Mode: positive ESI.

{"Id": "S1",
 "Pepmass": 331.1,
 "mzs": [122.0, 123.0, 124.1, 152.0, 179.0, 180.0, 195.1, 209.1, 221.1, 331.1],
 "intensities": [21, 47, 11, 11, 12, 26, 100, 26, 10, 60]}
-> C18H19O6+; most likely C18H18O6 as [M+H]+. No structure assigned. Estimated probability 0.82. It comes off at 2.9 min.
Possible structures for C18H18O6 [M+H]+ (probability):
  COc1cc(OC)c(C(=O)C=Cc2cc(O)ccc2O)c(OC)c1 (0.20)
  COc1cc(OC)c(C(=O)C=Cc2ccc(O)c(O)c2)cc1OC (0.09)
  COc1cc(OC)c(C(=O)C=Cc2ccc(O)c(O)c2)c(OC)c1 (0.04)
  something else (0.67)

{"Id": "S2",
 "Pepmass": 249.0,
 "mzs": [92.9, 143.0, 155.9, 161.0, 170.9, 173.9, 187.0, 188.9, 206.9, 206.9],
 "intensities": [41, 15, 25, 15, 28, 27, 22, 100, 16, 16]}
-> Reads as inorganic or metal-containing ion. A better scan would help confirm this. Estimated probability 0.77. It comes off at 3.0 min.

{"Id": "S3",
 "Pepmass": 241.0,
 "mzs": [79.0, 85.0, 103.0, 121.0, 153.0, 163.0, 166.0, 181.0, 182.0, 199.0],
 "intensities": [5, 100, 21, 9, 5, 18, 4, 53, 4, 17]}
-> Reads as inorganic or metal-containing ion. Estimated probability 0.80. It comes off at 3.0 min.

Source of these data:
Instrument: Maxis II HD Bruker q-TOF
Preparation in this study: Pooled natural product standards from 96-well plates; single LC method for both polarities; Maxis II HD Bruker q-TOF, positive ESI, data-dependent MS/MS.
Run type: standard
Project: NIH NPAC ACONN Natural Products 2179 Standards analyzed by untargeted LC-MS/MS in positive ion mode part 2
Tags: Standards, Natural Products, NIH, Spectral libraries, Pure compounds
